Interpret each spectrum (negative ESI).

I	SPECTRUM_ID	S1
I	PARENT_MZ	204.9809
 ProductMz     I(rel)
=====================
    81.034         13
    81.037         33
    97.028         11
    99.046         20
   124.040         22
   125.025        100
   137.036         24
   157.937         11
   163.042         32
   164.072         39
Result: Best ion formula, uncertain: C6H5O6S-. Some main peaks are unassigned, so the spectrum may be mixed. Eluted at 1.4 min. CE 15.

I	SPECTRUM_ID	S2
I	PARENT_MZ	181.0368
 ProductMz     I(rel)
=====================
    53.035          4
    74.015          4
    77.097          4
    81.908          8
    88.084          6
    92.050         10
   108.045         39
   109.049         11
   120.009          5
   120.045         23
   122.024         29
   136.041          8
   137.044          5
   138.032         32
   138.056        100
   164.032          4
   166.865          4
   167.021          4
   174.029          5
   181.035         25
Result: Ion C6H5N4O3-, likely [M-H]- of C6H6N4O3; structure open. (p = 0.92). Eluted at 1.5 min. CE 15.
Peaks:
- 138.032 C5H4N3O2-
- 167.021 C5H3N4O3-
Structure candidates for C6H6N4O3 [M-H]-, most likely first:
- 1-methyluric acid, Cn1c(=O)[nH]c2[nH]c(=O)[nH]c2c1=O 29%
- 9-Methyluric acid, Cn1c(=O)[nH]c2c(=O)[nH]c(=O)[nH]c21 15%
- 7-Methyluric acid, Cn1c(=O)[nH]c2[nH]c(=O)[nH]c(=O)c21 9%
- 3-methyluric acid, Cn1c(=O)[nH]c(=O)c2[nH]c(=O)[nH]c21 7%
- 3-hydroxy-9-methylpurine-2,6-dione, Cn1cnc2c(=O)[nH]c(=O)n(O)c21 3%
- none of these 37%

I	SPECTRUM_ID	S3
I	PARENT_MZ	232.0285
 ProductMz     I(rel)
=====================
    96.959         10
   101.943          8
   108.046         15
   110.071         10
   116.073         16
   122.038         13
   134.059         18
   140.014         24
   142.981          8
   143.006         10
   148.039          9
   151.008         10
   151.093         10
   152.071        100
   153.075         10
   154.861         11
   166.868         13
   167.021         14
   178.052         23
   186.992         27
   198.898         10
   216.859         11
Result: Ion C8H10NO5S-, likely [M-H]- of C8H11NO5S; structure open. Likely class: Organic sulfuric acids and derivatives. This scan alone may not settle the call. (p = 0.92). Eluted at 1.5 min. CE 15.
Peaks:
- 108.046 C6H6NO-
- 116.073 C5H10NO2-
- 142.981 C5H3O3S-
- 151.008 C4H7O4S-
- 152.071 C8H10NO2-
Structure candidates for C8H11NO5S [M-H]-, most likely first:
- dopamine 3-O-sulfate, NCCc1ccc(O)c(OS(=O)(=O)O)c1 9%
- dopamine 4-O-sulfate, NCCc1ccc(OS(=O)(=O)O)c(O)c1 8%
- none of these 83%

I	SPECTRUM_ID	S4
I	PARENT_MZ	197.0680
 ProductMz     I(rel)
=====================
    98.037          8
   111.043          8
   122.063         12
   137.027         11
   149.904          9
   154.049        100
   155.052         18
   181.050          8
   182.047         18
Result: Ion C7H9N4O3-, likely [M-H]- of C7H10N4O3; structure open. This scan alone may not settle the call. (p = 0.92). Eluted at 1.6 min. CE 15.
Peaks:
- 98.037 C3H4N3O-
Structure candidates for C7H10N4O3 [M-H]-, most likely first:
- CN(C=O)c1c(N)[nH]c(=O)n(C)c1=O 5%
- CNc1[nH]c(=O)[nH]c(=O)c1N(C)C=O 5%
- 6-Amino-5-(N-methylformylamino)-1-methyluracil, CN(C=O)c1c(N)n(C)c(=O)[nH]c1=O 4%
- 6-Amino-5-formamido-1,3-dimethyluracil, Cn1c(N)c(NC=O)c(=O)n(C)c1=O 3%
- none of these 83%

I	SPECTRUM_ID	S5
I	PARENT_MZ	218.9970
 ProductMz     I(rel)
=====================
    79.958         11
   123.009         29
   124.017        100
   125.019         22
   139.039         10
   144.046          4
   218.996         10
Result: Ion C7H7O6S-, likely [M-H]- of C7H8O6S; structure open. This scan alone may not settle the call. (p = 0.73). Eluted at 1.9 min. CE 15.
Peaks:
- 139.039 C7H7O3-
- 218.996 precursor

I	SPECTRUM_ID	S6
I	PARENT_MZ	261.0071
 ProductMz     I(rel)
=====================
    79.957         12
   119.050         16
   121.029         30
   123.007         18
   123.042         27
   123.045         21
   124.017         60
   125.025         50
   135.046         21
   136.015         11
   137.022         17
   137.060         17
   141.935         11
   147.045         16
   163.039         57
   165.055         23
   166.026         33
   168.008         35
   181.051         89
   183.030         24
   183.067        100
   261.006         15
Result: Best ion formula, uncertain: C9H9O7S-. (p = 0.62). Eluted at 2.0 min. CE 15.
Peaks:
- 119.050 C8H7O-
- 121.029 C7H5O2-
- 123.045 C7H7O2-
- 125.025 C6H5O3-
- 135.046 C8H7O2-
- 137.060 C8H9O2-
- 163.039 C9H7O3-
- 165.055 C9H9O3-
- 181.051 C9H9O4-
- 183.030 C8H7O5-
- 261.006 precursor

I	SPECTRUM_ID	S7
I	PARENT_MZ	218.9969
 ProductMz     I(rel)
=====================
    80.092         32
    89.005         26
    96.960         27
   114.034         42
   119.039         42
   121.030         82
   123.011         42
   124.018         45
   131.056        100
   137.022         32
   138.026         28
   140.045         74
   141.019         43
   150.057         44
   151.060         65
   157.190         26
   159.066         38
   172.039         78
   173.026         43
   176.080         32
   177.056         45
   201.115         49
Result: Ion formula C7H7O6S-; adduct and structure open. This scan alone may not settle the call. Some main peaks are unassigned, so the spectrum may be mixed. Eluted at 2.0 min. CE 15.

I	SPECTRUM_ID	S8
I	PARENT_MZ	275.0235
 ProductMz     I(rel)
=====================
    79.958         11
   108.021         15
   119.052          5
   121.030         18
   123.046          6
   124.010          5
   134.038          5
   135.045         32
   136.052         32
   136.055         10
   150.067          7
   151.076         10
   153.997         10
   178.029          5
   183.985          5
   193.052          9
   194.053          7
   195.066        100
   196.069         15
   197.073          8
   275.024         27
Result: Tentatively Dihydro-ferulic acid sulfate, COc1cc(CCC(=O)O)ccc1OS(=O)(=O)O or a related isomer (C10H12O7S, [M-H]-). Likely class: Phenylpropanoic acids. (p = 0.68). Eluted at 2.2 min. CE 15.
Peaks:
- 119.052 C8H7O-
- 121.030 C7H5O2-
- 123.046 C7H7O2-
- 135.045 C8H7O2-
- 151.076 C9H11O2-
- 193.052 C10H9O4-
- 195.066 C10H11O4-
- 275.024 precursor
Structure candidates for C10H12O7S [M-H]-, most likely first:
- Dihydro-ferulic acid sulfate, COc1cc(CCC(=O)O)ccc1OS(=O)(=O)O 23%
- COc1ccc(CCC(=O)O)cc1OS(=O)(=O)O 9%
- none of these 68%

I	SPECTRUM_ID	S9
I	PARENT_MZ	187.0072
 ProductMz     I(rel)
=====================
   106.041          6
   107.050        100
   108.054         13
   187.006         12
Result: Ion C7H7O4S-, likely [M-H]- of C7H8O4S; structure open. This scan alone may not settle the call. (p = 0.92). Eluted at 3.0 min. CE 15.
Peaks:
- 107.050 C7H7O-
- 187.006 precursor
Structure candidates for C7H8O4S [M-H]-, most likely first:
- p-Cresol sulfate, Cc1ccc(OS(=O)(=O)O)cc1 37%
- o-cresol sulfate, Cc1ccccc1OS(=O)(=O)O 4%
- (3-methylphenyl) hydrogen sulfate, Cc1cccc(OS(=O)(=O)O)c1 4%
- none of these 55%

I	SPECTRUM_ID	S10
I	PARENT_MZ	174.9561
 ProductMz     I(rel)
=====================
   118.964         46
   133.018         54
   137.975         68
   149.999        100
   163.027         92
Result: Reads as inorganic or metal-containing ion. This scan alone may not settle the call. (p = 0.77) The spectrum may be mixed. Eluted at 3.5 min. CE 15.

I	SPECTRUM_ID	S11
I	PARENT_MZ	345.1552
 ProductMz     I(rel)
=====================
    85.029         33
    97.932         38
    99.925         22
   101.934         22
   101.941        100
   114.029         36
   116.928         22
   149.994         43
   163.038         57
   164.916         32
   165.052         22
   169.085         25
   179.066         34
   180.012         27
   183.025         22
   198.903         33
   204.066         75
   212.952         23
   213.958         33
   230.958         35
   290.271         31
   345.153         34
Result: Best ion formula, uncertain: C16H25O8-. This scan alone may not settle the call. Some main peaks are unassigned, so the spectrum may be mixed. Eluted at 4.0 min. CE 15.

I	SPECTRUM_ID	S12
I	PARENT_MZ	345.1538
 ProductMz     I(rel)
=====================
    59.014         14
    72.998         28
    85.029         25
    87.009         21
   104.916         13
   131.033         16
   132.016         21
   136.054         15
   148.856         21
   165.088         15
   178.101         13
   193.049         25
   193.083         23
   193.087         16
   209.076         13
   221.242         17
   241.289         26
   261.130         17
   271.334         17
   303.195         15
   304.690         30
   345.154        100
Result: Best ion formula, uncertain: C16H25O8-. This scan alone may not settle the call. Some main peaks are unassigned, so the spectrum may be mixed. Eluted at 4.1 min. CE 15.

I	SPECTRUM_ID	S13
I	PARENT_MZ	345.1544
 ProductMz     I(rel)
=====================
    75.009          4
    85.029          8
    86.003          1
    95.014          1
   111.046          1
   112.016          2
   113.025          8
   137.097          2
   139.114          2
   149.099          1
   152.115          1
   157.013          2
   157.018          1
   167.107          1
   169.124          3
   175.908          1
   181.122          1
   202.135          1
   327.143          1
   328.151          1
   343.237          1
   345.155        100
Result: Ion C16H25O8-, likely [M-H]- of C16H26O8; structure open. (p = 0.81). Eluted at 4.2 min. CE 15.
Peaks:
- 75.009 C2H3O3-
- 85.029 C4H5O2-
- 95.014 C5H3O2-
- 111.046 C6H7O2-
- 113.025 C5H5O3-
- 137.097 C9H13O-
- 139.114 C9H15O-
- 167.107 C10H15O2-
- 169.124 C10H17O2-
- 327.143 C16H23O7-
- 345.155 precursor

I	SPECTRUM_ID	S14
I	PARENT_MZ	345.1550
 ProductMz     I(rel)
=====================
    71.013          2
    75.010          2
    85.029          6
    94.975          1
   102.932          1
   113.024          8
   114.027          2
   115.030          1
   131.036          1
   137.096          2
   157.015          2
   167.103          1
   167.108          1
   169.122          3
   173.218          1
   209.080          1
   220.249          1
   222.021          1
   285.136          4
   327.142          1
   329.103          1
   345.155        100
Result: Best ion formula, uncertain: C16H25O8-. (p = 0.81). Eluted at 4.4 min. CE 15.
Peaks:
- 71.013 C3H3O2-
- 75.010 C2H3O3-
- 85.029 C4H5O2-
- 113.024 C5H5O3-
- 131.036 C5H7O4-
- 137.096 C9H13O-
- 157.015 C6H5O5-
- 167.108 C10H15O2-
- 169.122 C10H17O2-
- 209.080 C11H13O4-
- 285.136 C14H21O6-
- 345.155 precursor

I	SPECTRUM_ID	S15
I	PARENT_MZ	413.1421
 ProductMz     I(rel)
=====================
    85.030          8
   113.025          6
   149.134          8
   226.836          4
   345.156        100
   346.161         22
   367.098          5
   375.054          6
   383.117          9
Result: Ion C17H26NaO10-, likely [M-H+HCOONa]- of C16H26O8; structure open. Another ion of the same compound would help confirm this. (p = 0.76). Eluted at 4.4 min. CE 15.
Peaks:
- 85.030 C4H5O2-
- 113.025 C5H5O3-
- 149.134 C11H17-

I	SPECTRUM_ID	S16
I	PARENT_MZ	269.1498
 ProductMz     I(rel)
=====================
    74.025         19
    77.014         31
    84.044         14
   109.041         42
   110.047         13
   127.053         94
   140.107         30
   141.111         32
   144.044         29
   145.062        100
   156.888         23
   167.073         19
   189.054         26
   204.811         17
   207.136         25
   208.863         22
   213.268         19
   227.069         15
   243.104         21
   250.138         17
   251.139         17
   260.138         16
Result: Ion C13H21N2O4-, likely [M-H]- of C13H22N2O4; structure open. Likely class: Carboxylic acids and derivatives. This scan alone may not settle the call. (p = 0.93). Eluted at 4.4 min. CE 15.
Peaks:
- 74.025 C2H4NO2-
- 77.014 C4HN2-
- 84.044 C4H6NO-
- 109.041 C5H5N2O-
- 127.053 C5H7N2O2-
- 140.107 C8H14NO-
- 145.062 C5H9N2O3-
- 167.073 C9H11O3-
- 251.139 C13H19N2O3-

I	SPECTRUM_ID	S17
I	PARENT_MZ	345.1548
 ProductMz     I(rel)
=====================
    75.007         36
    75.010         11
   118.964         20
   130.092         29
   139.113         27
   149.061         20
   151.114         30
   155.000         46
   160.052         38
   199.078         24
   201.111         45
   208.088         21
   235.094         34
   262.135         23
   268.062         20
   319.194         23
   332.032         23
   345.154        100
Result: Best ion formula, uncertain: C16H25O8-. This scan alone may not settle the call. Eluted at 4.5 min. CE 15.

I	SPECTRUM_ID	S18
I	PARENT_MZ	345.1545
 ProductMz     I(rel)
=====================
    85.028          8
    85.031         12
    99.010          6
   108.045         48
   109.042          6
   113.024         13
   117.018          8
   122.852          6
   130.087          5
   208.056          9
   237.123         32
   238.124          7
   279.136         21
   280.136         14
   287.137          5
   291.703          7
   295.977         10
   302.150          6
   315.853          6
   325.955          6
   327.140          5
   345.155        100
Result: Ion formula C16H25O8-; adduct and structure open. This scan alone may not settle the call. Eluted at 4.8 min. CE 15.

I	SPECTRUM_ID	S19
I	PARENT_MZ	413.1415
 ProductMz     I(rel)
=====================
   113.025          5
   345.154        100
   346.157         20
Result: Ion C17H26NaO10-, likely [M-H+HCOONa]- of C16H26O8; structure open. Another ion of the same compound would help confirm this. (p = 0.90). Eluted at 4.9 min. CE 15.
Peaks:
- 113.025 C5H5O3-

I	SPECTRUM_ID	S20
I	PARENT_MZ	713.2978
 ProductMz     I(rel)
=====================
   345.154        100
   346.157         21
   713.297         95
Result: Ranked ion formulas (unconfirmed): C29H49N2O18- (score 0.26, explains 100%). Eluted at 4.9 min. CE 15.

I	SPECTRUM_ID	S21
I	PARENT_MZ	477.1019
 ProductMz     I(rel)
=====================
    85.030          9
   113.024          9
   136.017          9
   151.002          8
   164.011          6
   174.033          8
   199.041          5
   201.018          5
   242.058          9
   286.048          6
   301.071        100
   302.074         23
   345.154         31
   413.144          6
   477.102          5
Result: Ion C22H21O12-, likely [M-H]- of C22H22O12; structure open. (p = 0.89). Eluted at 5.0 min. CE 15.
Peaks:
- 85.030 C4H5O2-
- 113.024 C5H5O3-
- 199.041 C12H7O3-
- 301.071 C16H13O6-
- 477.102 precursor
Structure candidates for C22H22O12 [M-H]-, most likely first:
- Hesperetin 7-O-glucuronide, COc1ccc(C2CC(=O)c3c(O)cc(OC4OC(C(=O)O)C(O)C(O)C4O)cc3O2)cc1O 10%
- none of these 90%

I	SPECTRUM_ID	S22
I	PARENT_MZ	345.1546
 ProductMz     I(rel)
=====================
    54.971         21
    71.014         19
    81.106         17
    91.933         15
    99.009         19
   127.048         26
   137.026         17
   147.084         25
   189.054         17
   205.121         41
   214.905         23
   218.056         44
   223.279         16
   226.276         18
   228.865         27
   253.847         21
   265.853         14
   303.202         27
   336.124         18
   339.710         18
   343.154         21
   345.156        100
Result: Ion formula C16H25O8-; adduct and structure open. This scan alone may not settle the call. Some main peaks are unassigned, so the spectrum may be mixed. Eluted at 5.0 min. CE 15.

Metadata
Acquired on: Waters SYNAPT G2-S
